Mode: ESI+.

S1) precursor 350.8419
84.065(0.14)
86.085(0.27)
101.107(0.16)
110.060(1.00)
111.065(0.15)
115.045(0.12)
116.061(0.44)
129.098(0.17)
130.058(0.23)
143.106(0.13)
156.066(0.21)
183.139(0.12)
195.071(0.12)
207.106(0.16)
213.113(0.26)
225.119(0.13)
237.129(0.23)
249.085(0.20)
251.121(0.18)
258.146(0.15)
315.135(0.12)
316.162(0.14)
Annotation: Fragments with one fitting formula: 110.060 C6H8NO+, 101.107 C5H13N2+. Elutes at 2.0 min.

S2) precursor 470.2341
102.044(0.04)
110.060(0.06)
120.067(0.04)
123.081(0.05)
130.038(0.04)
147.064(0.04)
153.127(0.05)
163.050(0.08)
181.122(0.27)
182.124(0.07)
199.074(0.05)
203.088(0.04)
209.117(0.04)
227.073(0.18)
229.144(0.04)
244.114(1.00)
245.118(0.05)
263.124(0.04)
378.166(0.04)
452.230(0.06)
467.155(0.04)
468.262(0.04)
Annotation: Fragments with one fitting formula: 110.060 C6H8NO+. Ranked ion formulas (unconfirmed): C18H36N3O11+ (81% of fragment height). Elutes at 2.0 min.

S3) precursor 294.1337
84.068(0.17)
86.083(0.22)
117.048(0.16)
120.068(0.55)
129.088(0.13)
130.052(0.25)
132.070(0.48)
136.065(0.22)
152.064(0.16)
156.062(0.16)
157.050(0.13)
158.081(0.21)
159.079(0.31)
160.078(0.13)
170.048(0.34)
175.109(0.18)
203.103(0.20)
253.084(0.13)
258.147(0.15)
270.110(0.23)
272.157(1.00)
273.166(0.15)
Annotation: No confident match or formula. Elutes at 2.0 min.

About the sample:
Organism listed for the study: Homo sapiens
Instrument: maXis
Sample: medium: tryptic soy broth; strain: Lactobacillus gasseri 224-1; extract: SPE, 100% methanol elution; method: C18 reverse phase, positive ESI, maXis Impact HD; setting: aerobic; material: culture supernatant
Title: HMP cultures full set
